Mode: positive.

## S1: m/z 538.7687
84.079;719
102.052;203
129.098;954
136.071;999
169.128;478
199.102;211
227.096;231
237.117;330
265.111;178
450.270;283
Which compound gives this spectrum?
By mass alone: 84.079 C5H10N+. Possible markers: 84.079 (lysine or pipecolate immonium). No formula scored well. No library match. Retention 3.2 min.

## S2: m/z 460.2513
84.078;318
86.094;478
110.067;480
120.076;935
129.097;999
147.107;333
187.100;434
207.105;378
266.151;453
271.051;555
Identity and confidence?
No formula scored well. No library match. Retention 3.3 min.

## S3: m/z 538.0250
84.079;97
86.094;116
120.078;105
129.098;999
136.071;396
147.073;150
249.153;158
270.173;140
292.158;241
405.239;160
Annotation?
By mass alone: 86.094 C5H12N+, 84.079 C5H10N+. No formula scored well. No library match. Retention 3.1 min.

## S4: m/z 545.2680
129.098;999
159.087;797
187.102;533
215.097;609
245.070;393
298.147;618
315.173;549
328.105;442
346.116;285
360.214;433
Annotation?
No formula scored well. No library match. Retention 3.1 min.

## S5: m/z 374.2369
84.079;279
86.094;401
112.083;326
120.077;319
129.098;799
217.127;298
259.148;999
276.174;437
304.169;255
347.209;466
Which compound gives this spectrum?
By mass alone: 86.094 C5H12N+, 84.079 C5H10N+. Possible markers: 86.094 (leucine or isoleucine immonium), 84.079 (lysine or pipecolate immonium). No formula scored well. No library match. Retention 3.0 min.

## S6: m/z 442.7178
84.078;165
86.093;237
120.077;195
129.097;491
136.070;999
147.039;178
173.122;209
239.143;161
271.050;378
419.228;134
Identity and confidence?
No formula scored well. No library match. Retention 3.3 min.

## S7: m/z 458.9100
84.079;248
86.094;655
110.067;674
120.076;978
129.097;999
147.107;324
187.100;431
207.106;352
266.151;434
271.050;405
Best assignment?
By mass alone: 86.094 C5H12N+, 84.079 C5H10N+. Possible markers: 86.094 (leucine or isoleucine immonium), 84.079 (lysine or pipecolate immonium). No formula scored well. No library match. Retention 3.3 min.

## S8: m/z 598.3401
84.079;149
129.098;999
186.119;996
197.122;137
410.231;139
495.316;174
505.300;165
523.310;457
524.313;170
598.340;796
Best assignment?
Losses from the precursor: C2H5NO2 to 523.310. By mass alone: 84.079 C5H10N+. No formula scored well. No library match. Retention 3.1 min.

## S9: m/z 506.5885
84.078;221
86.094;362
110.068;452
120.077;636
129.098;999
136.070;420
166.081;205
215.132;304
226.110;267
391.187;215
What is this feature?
By mass alone: 86.094 C5H12N+. Possible markers: 86.094 (leucine or isoleucine immonium). No formula scored well. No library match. Retention 3.3 min.

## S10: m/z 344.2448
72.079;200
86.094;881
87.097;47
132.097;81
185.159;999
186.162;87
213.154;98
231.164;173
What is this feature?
By mass alone: 86.094 C5H12N+, 72.079 C4H10N+. Possible markers: 86.094 (leucine or isoleucine immonium). No formula scored well. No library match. Retention 3.3 min.

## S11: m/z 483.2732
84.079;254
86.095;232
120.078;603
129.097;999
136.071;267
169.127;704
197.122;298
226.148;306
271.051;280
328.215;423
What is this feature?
By mass alone: 86.095 C5H12N+, 84.079 C5H10N+. Possible markers: 86.095 (leucine or isoleucine immonium), 84.079 (lysine or pipecolate immonium). No formula scored well. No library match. Retention 3.2 min.

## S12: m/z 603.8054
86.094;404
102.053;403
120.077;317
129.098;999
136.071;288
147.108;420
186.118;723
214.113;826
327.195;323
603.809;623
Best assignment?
By mass alone: 102.053 C4H8NO2+, 86.094 C5H12N+. Possible markers: 86.094 (leucine or isoleucine immonium). No formula scored well. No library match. Retention 3.1 min.

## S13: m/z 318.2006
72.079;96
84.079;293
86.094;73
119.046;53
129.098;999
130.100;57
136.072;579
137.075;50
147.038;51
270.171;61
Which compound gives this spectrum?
By mass alone: 86.094 C5H12N+, 84.079 C5H10N+, 72.079 C4H10N+. Possible markers: 84.079 (lysine or pipecolate immonium). No formula scored well. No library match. Retention 3.2 min.

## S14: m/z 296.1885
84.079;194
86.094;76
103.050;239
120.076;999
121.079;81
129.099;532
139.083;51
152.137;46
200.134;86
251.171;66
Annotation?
By mass alone: 86.094 C5H12N+, 84.079 C5H10N+. Possible markers: 84.079 (lysine or pipecolate immonium). No formula scored well. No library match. Retention 3.3 min.

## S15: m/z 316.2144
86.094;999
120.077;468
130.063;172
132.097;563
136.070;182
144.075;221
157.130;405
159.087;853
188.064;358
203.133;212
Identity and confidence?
No formula scored well. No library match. Retention 3.1 min.

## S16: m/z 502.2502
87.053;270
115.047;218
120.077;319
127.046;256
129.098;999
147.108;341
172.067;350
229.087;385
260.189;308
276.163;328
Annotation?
By mass alone: 87.053 C3H7N2O+. No formula scored well. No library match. Retention 3.2 min.

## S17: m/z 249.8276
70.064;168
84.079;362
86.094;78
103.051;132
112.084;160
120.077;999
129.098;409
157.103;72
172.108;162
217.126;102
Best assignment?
No formula scored well. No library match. Retention 3.1 min.

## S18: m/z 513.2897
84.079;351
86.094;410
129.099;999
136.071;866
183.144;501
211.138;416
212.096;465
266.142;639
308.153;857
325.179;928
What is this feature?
By mass alone: 86.094 C5H12N+, 84.079 C5H10N+. Possible markers: 86.094 (leucine or isoleucine immonium), 84.079 (lysine or pipecolate immonium). No formula scored well. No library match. Retention 3.1 min.

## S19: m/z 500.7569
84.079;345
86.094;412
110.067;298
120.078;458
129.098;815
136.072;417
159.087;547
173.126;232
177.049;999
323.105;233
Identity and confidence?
By mass alone: 86.094 C5H12N+, 84.079 C5H10N+. Possible markers: 86.094 (leucine or isoleucine immonium), 84.079 (lysine or pipecolate immonium). No formula scored well. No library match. Retention 3.1 min.

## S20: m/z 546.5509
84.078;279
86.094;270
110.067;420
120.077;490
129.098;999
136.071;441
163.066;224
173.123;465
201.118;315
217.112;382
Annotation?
By mass alone: 86.094 C5H12N+. Possible markers: 86.094 (leucine or isoleucine immonium). No formula scored well. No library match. Retention 3.0 min.

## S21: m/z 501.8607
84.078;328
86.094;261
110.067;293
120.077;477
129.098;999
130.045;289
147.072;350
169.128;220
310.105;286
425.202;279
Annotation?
By mass alone: 86.094 C5H12N+, 84.078 C5H10N+. Possible markers: 86.094 (leucine or isoleucine immonium), 84.078 (lysine or pipecolate immonium). No formula scored well. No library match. Retention 3.2 min.

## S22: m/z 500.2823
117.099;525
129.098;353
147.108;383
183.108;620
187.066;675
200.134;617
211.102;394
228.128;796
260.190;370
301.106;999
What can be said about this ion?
No formula scored well. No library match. Retention 3.1 min.

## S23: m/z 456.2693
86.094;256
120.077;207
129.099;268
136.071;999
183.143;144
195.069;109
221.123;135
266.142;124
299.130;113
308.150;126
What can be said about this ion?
By mass alone: 86.094 C5H12N+. Possible markers: 86.094 (leucine or isoleucine immonium). No formula scored well. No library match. Retention 3.2 min.

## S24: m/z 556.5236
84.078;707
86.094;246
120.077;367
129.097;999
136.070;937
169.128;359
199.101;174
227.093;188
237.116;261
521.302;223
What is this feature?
By mass alone: 86.094 C5H12N+. Possible markers: 86.094 (leucine or isoleucine immonium). No formula scored well. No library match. Retention 3.3 min.

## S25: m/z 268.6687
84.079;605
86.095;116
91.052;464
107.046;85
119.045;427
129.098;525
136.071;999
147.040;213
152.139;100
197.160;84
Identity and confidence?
No formula scored well. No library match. Retention 3.1 min.

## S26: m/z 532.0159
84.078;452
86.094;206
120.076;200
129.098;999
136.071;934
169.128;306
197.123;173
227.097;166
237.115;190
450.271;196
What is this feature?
By mass alone: 86.094 C5H12N+, 84.078 C5H10N+. Possible markers: 86.094 (leucine or isoleucine immonium), 84.078 (lysine or pipecolate immonium). No formula scored well. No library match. Retention 3.2 min.

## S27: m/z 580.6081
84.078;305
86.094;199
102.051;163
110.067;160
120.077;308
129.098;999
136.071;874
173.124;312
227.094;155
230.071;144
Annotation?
By mass alone: 86.094 C5H12N+. Possible markers: 86.094 (leucine or isoleucine immonium). No formula scored well. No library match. Retention 3.3 min.

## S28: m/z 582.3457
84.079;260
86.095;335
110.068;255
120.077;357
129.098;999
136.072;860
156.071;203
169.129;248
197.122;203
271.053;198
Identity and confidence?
By mass alone: 86.095 C5H12N+, 84.079 C5H10N+. Possible markers: 86.095 (leucine or isoleucine immonium), 84.079 (lysine or pipecolate immonium). No formula scored well. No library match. Retention 3.2 min.

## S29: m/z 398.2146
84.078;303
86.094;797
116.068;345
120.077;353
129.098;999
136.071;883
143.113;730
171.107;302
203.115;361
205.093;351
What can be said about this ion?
By mass alone: 116.068 C5H10NO2+, 86.094 C5H12N+, 84.078 C5H10N+. Possible markers: 86.094 (leucine or isoleucine immonium), 84.078 (lysine or pipecolate immonium). No formula scored well. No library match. Retention 3.3 min.

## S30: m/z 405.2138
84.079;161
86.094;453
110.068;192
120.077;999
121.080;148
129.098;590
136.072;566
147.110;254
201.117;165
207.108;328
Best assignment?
By mass alone: 147.110 C6H15N2O2+, 86.094 C5H12N+, 84.079 C5H10N+. Possible markers: 86.094 (leucine or isoleucine immonium), 84.079 (lysine or pipecolate immonium). No formula scored well. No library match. Retention 3.0 min.

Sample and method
Sample origin: Solanum tuberosum
MS platform: maXis
Preparation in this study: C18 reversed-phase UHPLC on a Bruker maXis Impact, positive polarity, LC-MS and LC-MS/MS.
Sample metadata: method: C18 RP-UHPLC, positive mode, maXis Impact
Title: Food potato 2018
